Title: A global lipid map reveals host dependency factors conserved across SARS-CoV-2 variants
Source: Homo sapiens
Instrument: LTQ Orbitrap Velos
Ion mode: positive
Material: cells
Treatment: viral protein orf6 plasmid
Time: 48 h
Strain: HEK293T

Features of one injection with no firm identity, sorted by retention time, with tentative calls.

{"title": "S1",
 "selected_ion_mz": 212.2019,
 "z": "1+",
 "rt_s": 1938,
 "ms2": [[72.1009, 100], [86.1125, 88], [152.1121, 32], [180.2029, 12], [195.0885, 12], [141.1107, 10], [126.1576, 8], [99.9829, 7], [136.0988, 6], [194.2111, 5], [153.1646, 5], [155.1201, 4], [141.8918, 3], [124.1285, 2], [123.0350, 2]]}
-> Tentative composition C13H26NO+. A better scan would help confirm this. Much of the strong signal is not assigned to this ion.

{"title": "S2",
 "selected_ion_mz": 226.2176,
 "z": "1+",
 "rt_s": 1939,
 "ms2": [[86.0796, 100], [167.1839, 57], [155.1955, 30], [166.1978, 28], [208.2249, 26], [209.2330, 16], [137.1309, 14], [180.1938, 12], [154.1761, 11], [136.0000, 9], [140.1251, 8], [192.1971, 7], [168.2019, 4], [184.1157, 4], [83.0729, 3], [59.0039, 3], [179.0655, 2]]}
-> Tentative composition C14H28NO+. A better scan would help confirm this. Much of the strong signal is not assigned to this ion.

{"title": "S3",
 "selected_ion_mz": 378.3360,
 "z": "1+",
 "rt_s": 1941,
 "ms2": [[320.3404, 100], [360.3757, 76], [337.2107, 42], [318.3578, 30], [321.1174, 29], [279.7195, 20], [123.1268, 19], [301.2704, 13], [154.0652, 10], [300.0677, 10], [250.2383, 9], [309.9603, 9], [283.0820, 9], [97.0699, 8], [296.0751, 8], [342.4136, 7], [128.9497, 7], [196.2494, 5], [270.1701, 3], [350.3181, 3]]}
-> The ion is C22H45NNaO2+. This ion alone may not settle the call. Much of the strong signal is not assigned to this ion.

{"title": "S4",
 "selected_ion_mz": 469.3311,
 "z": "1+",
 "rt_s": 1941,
 "ms2": [[329.2106, 100, "C19H30NaO3+"], [387.2373, 13], [411.2831, 9], [451.4107, 7], [171.0708, 4], [409.3932, 4], [452.4206, 3], [327.1619, 3]]}
-> Ion C28H46NaO4+, likely [M+Na]+ of C28H46O4; structure open. A better scan would help confirm this. (p = 0.70)

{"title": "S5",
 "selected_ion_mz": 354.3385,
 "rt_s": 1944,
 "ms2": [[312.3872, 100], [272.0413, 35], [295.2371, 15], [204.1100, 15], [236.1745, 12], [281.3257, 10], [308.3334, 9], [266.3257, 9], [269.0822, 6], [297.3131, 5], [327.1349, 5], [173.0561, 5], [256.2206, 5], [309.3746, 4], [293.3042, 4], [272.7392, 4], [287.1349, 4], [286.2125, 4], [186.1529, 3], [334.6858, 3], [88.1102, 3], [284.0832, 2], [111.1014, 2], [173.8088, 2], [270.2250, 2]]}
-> The ion is C22H44NO2+. A better scan would help confirm this. Much of the strong signal is not assigned to this ion.

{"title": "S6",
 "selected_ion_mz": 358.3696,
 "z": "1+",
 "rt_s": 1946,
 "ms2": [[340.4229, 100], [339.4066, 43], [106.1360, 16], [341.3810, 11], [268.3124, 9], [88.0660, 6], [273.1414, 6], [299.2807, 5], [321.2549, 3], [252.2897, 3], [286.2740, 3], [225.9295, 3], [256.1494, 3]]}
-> Tentative composition C22H48NO2+.

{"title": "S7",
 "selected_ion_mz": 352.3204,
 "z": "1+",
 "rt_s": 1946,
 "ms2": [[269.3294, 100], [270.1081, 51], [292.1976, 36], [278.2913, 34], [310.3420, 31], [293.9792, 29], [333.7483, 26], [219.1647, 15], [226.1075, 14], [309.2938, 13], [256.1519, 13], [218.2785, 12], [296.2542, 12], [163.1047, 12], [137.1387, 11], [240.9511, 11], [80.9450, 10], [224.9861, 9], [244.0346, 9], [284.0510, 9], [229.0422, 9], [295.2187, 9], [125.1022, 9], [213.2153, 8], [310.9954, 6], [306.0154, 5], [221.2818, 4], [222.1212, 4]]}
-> Tentative composition C20H43NNaO2+. This ion alone may not settle the call. Much of the strong signal is not assigned to this ion.

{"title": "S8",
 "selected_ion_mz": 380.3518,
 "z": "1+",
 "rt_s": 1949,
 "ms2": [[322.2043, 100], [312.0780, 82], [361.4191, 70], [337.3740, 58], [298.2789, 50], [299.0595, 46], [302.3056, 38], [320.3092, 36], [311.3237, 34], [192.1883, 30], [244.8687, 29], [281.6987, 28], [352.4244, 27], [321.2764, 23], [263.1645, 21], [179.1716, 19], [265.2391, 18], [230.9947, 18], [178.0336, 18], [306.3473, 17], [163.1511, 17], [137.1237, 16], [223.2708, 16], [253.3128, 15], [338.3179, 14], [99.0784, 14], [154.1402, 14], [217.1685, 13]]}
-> Tentative composition C22H47NNaO2+. This ion alone may not settle the call.

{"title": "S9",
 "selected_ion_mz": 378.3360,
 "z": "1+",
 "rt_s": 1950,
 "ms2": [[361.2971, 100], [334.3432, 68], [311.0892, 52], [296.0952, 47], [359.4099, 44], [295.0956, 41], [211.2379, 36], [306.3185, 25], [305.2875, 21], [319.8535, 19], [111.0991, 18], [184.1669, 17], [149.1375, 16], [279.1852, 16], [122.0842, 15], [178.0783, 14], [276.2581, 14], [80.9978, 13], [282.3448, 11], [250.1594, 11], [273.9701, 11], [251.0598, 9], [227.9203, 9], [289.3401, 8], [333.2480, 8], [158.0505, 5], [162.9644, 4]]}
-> Tentative composition C22H45NNaO2+. This ion alone may not settle the call. Much of the strong signal is not assigned to this ion.

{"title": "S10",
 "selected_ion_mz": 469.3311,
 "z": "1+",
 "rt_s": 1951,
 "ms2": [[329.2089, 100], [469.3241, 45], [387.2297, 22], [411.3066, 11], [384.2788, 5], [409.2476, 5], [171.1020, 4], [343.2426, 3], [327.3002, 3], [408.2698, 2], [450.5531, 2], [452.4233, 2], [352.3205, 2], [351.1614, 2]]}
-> Tentative composition C28H46NaO4+. A better scan would help confirm this.

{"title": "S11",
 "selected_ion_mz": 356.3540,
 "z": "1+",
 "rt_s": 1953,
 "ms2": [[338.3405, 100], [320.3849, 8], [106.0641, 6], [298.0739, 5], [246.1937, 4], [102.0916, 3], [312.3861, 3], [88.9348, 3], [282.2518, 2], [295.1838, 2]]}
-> Tentative composition C22H46NO2+.

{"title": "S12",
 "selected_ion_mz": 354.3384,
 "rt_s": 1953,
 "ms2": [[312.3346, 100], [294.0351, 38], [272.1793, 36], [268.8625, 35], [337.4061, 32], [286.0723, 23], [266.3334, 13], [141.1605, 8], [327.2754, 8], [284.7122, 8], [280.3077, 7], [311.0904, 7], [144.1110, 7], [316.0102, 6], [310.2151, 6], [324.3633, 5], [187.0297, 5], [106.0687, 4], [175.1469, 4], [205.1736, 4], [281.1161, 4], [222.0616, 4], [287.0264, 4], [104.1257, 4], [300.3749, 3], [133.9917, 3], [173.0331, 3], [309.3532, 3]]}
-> Tentative composition C22H44NO2+. A better scan would help confirm this. Much of the strong signal is not assigned to this ion.

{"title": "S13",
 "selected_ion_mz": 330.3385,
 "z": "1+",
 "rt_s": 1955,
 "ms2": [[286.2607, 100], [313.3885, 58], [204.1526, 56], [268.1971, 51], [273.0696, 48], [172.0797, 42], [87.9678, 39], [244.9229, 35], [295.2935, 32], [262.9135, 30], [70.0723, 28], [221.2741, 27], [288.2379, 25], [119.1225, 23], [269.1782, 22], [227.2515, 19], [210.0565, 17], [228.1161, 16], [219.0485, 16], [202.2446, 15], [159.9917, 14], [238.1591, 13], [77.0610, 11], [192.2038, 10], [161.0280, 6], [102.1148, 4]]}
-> Tentative composition C20H44NO2+. A better scan would help confirm this. Much of the strong signal is not assigned to this ion.

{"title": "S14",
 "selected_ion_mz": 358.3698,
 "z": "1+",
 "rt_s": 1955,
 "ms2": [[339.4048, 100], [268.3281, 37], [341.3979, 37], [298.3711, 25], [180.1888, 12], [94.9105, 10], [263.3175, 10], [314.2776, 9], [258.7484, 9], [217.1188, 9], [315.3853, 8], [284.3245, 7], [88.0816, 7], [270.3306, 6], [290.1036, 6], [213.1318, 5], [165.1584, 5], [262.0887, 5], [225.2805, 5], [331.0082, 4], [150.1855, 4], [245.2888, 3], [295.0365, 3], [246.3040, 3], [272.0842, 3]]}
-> Tentative composition C22H48NO2+. Much of the strong signal is not assigned to this ion.

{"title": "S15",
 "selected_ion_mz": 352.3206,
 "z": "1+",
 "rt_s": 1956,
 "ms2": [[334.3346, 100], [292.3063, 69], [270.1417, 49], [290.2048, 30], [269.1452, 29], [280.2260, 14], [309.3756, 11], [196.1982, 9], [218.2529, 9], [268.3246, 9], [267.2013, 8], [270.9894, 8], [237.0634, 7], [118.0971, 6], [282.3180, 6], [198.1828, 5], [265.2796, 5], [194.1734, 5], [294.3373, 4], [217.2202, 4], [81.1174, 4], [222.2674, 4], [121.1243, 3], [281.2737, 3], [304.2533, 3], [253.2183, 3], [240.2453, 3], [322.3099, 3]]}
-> The ion is C20H43NNaO2+. This ion alone may not settle the call. Much of the strong signal is not assigned to this ion.

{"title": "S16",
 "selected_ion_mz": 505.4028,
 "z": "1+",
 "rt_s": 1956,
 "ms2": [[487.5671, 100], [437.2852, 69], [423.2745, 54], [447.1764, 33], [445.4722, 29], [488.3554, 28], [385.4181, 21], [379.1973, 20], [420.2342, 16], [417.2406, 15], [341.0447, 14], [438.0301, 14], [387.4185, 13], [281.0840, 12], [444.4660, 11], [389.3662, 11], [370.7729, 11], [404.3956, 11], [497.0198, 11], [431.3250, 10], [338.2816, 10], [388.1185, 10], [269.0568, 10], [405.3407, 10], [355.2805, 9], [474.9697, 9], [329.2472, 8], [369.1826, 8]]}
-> Tentative composition C30H53N2O4+. A better scan would help confirm this. Much of the strong signal is not assigned to this ion.

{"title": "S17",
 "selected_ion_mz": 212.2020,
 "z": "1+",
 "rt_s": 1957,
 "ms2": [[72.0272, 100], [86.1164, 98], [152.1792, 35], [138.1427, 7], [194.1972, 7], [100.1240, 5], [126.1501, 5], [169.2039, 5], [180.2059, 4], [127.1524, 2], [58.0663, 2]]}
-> Tentative composition C13H26NO+. A better scan would help confirm this. Much of the strong signal is not assigned to this ion.

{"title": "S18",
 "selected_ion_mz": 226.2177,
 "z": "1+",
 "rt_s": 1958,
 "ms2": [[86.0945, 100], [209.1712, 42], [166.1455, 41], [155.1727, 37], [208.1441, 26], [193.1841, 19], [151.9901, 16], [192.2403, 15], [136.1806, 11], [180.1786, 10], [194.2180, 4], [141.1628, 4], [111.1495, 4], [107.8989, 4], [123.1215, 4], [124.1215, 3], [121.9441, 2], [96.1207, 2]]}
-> Tentative composition C14H28NO+. A better scan would help confirm this. Much of the strong signal is not assigned to this ion.

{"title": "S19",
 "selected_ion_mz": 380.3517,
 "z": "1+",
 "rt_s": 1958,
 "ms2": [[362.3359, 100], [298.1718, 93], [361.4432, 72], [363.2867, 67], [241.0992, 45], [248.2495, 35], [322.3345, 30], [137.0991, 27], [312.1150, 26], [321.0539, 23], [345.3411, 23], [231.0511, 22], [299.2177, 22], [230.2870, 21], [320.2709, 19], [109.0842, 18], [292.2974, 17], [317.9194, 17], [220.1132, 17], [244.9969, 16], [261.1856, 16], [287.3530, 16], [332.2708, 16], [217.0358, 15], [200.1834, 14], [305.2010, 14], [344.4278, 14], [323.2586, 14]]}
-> Tentative composition C22H47NNaO2+. This ion alone may not settle the call. Much of the strong signal is not assigned to this ion.
